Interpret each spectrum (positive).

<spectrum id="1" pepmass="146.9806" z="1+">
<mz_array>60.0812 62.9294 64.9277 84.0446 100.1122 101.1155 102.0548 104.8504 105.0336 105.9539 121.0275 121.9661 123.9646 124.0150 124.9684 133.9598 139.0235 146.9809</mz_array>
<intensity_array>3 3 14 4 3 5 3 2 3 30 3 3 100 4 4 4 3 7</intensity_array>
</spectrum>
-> Likely inorganic or metal-containing ion. (p = 0.80). It comes off at 4.4 min.

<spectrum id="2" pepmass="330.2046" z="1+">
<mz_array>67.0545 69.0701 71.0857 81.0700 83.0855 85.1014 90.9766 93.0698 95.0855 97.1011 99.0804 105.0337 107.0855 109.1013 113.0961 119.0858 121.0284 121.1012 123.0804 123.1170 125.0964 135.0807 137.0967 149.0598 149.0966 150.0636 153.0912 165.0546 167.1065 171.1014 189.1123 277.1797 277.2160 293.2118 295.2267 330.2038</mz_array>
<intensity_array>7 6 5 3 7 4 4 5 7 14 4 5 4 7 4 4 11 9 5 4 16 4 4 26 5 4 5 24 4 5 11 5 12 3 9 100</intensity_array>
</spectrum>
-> Tentative composition C18H29NNaO3+. Another ion of the same compound would help confirm this. (p = 0.76). It comes off at 4.4 min.
Annotated peaks: 67.0545 = C5H7+; 69.0701 = C5H9+; 71.0857 = C5H11+; 81.0700 = C6H9+; 83.0855 = C6H11+; 85.1014 = C6H13+; 93.0698 = C7H9+; 95.0855 = C7H11+; 97.1011 = C7H13+; 99.0804 = C6H11O+; 105.0337 = C7H5O+; 107.0855 = C8H11+; 109.1013 = C8H13+; 113.0961 = C7H13O+; 119.0858 = C9H11+; 121.0284 = C7H5O2+; 121.1012 = C9H13+; 123.0804 = C8H11O+; 123.1170 = C9H15+; 125.0964 = C8H13O+; 135.0807 = C9H11O+; 137.0967 = C9H13O+; 149.0598 = C9H9O2+; 149.0966 = C10H13O+; 153.0912 = C9H13O2+; 165.0546 = C9H9O3+; 167.1065 = C10H15O2+; 171.1014 = C9H15O3+; 277.1797 = C17H25O3+ (CH4NNa lost); 277.2160 = C18H29O2+ (NNaO lost); 293.2118 = C18H29O3+ (NNa lost); 330.2038 = precursor

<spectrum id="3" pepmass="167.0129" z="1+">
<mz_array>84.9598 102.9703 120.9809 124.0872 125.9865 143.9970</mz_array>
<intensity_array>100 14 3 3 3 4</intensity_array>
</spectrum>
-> Likely inorganic or metal-containing ion. (p = 0.80). It comes off at 4.5 min.

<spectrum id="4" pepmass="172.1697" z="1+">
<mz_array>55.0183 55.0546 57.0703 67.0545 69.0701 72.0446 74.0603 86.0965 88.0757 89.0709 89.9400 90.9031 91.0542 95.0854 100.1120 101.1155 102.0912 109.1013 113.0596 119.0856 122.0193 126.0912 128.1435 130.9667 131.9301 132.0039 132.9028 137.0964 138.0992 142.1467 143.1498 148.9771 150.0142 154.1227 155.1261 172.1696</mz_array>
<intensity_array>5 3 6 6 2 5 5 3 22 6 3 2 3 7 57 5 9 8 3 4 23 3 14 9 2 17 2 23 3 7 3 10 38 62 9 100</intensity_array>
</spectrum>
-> Likely formula C10H21NO ([M+H]+, ion C10H22NO+). It comes off at 4.4 min.

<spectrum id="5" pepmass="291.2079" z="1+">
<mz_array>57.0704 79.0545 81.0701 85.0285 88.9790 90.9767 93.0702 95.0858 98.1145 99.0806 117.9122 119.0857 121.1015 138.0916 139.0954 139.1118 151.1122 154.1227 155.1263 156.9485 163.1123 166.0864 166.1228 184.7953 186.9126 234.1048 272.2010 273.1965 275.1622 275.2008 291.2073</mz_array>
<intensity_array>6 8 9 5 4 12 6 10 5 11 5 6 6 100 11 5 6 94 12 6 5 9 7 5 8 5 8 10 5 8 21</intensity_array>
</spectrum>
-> Mass differences fit H2O to 273.1965. Small ions: 166.1228 C10H16NO+, 166.0864 C9H12NO2+, 154.1227 C9H16NO+, 151.1122 C10H15O+, 139.1118 C9H15O+, 138.0916 C8H12NO+, 121.1015 C9H13+, 119.0857 C9H11+, 99.0806 C6H11O+, 95.0858 C7H11+, 93.0702 C7H9+, 81.0701 C6H9+, 79.0545 C6H7+. No formula scored well. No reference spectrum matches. It comes off at 4.4 min.

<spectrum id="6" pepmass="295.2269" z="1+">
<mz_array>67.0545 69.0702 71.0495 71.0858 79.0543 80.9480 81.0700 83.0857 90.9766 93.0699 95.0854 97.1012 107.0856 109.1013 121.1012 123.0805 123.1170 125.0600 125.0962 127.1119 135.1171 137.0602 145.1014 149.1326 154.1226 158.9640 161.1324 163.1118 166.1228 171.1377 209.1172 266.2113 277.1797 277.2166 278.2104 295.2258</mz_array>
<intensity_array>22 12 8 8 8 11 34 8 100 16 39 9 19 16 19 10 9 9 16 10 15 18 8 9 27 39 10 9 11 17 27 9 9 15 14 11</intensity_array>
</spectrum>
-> Likely formula C18H30O3 ([M+H]+, ion C18H31O3+). (p = 0.80). It comes off at 4.4 min.
Annotated peaks: 67.0545 = C5H7+; 69.0702 = C5H9+; 71.0495 = C4H7O+; 71.0858 = C5H11+; 79.0543 = C6H7+; 81.0700 = C6H9+; 83.0857 = C6H11+; 93.0699 = C7H9+; 95.0854 = C7H11+; 97.1012 = C7H13+; 107.0856 = C8H11+; 109.1013 = C8H13+; 121.1012 = C9H13+; 123.0805 = C8H11O+; 123.1170 = C9H15+; 125.0600 = C7H9O2+; 125.0962 = C8H13O+; 127.1119 = C8H15O+; 135.1171 = C10H15+; 137.0602 = C8H9O2+; 145.1014 = C11H13+; 149.1326 = C11H17+; 161.1324 = C12H17+; 163.1118 = C11H15O+; 171.1377 = C10H19O2+; 209.1172 = C12H17O3+ (C6H14 lost); 277.2166 = C18H29O2+ (H2O lost); 295.2258 = precursor

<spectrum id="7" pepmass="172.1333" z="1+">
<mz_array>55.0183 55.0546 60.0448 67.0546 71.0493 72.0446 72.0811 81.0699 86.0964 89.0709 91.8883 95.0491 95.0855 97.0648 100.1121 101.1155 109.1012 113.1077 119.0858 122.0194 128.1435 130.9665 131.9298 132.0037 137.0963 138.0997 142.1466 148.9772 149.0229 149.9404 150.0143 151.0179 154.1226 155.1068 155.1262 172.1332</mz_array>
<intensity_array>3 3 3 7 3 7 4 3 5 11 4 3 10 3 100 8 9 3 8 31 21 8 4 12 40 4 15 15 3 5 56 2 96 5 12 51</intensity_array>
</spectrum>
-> Likely gabapentin, NCC1(CC(=O)O)CCCCC1 (C9H17NO2, [M+H]+). (p = 0.89). It comes off at 4.4 min.
Ranked candidates for C9H17NO2 [M+H]+: 89% gabapentin, NCC1(CC(=O)O)CCCCC1; 11% not listed
Annotated peaks: 67.0546 = C5H7+; 72.0446 = C3H6NO+; 86.0964 = C5H12N+ (C4H6O2 lost); 95.0855 = C7H11+ (C2H7NO2 lost); 100.1121 = C6H14N+ (C3H4O2 lost); 109.1012 = C8H13+ (CH5NO2 lost); 119.0858 = C9H11+ (2 H2O + NH3 lost); 128.1435 = C8H18N+ (CO2 lost); 137.0963 = C9H13O+ (H2O + NH3 lost); 154.1226 = C9H16NO+ (H2O lost); 155.1068 = C9H15O2+ (NH3 lost); 172.1332 = precursor

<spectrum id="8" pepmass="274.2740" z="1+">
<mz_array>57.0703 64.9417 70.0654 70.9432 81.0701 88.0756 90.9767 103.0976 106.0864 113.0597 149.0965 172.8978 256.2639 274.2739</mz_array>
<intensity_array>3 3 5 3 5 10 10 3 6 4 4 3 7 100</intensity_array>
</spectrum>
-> [M+H]+ of C16H35NO2; a weak lead is Lauryldiethanolamine, CCCCCCCCCCCCN(CCO)CCO or something close to it. (p = 0.60). It comes off at 4.4 min.
Ranked candidates: 39% Lauryldiethanolamine, CCCCCCCCCCCCN(CCO)CCO as [M+H]+; 6% Palmitic acid, CCCCCCCCCCCCCCCC(=O)O as [M+NH4]+; 3% Methyl pentadecanoate, CCCCCCCCCCCCCCC(=O)OC as [M+NH4]+; 52% not listed
Annotated peaks: 57.0703 = C4H9+; 70.0654 = C4H8N+; 81.0701 = C6H9+; 88.0756 = C4H10NO+; 106.0864 = C4H12NO2+; 256.2639 = C16H34NO+ (H2O lost); 274.2739 = precursor

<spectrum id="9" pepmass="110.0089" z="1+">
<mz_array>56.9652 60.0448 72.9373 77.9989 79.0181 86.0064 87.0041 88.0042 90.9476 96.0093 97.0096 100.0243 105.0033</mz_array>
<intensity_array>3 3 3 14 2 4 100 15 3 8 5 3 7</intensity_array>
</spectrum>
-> Reads as magnesium adduct ion (MgC3H4NO2+). (p = 0.94). It comes off at 4.4 min.

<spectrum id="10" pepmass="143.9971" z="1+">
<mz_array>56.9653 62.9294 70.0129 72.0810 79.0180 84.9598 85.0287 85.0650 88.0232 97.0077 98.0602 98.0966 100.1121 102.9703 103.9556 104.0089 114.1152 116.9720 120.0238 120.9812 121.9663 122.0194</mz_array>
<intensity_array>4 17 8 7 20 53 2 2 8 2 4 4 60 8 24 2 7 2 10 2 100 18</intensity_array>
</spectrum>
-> Small ions: 79.0180 C5H3O+. No formula scored well. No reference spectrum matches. It comes off at 4.6 min.

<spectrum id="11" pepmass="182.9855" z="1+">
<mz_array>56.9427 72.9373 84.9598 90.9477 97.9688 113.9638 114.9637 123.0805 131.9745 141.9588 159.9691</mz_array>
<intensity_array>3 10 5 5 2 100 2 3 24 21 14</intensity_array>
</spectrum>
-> Likely inorganic or metal-containing ion. (p = 0.80). It comes off at 4.4 min.

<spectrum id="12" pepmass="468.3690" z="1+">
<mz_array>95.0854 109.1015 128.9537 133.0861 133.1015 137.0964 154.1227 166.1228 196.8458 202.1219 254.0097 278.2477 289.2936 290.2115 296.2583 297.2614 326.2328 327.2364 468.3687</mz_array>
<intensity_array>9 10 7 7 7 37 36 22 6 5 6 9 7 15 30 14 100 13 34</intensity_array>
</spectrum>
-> Tentative composition C27H50NO5+. A better scan would help confirm this. (p = 0.62). It comes off at 4.5 min.
Annotated peaks: 95.0854 = C7H11+; 109.1015 = C8H13+; 133.1015 = C10H13+; 137.0964 = C9H13O+; 154.1227 = C9H16NO+; 166.1228 = C10H16NO+; 202.1219 = C13H16NO+; 278.2477 = C18H32NO+; 296.2583 = C18H34NO2+; 326.2328 = C18H32NO4+; 468.3687 = precursor

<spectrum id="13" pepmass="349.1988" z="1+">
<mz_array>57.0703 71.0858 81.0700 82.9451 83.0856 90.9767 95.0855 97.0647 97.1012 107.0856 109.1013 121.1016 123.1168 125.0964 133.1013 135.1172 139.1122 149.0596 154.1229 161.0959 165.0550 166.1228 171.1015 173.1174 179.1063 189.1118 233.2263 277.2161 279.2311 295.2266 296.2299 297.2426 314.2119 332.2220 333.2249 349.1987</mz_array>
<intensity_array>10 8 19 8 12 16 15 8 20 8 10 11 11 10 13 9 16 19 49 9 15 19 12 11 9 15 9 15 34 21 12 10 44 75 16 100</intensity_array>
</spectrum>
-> Composition C18H30NaO5+; not identified further. Another ion of the same compound would help confirm this. It comes off at 4.4 min.

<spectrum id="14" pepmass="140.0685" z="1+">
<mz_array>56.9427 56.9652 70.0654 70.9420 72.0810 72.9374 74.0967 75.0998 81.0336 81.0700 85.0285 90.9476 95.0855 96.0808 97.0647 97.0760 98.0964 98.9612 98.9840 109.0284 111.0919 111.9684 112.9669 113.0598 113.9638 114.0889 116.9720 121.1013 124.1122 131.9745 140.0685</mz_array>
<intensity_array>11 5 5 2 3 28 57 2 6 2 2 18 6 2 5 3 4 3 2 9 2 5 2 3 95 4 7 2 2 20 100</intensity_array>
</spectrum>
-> Small ions: 70.0654 C4H8N+. No formula scored well. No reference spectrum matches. It comes off at 4.4 min.

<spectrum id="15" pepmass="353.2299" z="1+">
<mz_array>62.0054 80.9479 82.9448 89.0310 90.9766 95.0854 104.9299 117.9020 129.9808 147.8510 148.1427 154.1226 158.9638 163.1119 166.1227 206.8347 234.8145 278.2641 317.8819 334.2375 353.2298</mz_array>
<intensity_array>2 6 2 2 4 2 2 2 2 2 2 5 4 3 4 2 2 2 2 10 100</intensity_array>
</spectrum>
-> Tentative composition C18H34NaO5+. A better scan would help confirm this. It comes off at 4.5 min.

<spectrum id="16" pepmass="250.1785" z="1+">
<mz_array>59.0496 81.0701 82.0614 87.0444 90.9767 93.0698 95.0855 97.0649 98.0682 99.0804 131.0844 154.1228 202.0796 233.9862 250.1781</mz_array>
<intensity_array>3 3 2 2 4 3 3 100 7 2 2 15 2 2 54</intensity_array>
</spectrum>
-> Small ions: 154.1228 C9H16NO+, 97.0649 C6H9O+. No formula scored well. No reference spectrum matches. It comes off at 4.5 min.

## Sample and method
Organism or sample type: Homo sapiens
Acquired on: Q Exactive
Study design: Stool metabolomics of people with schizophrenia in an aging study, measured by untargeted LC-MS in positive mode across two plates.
Method: positive mode, Q Exactive
Clinical group: schizophrenia
Material: stool
Project: Schizophrenia and aging study
Tags: Metabolomics, Stool, LC/MS
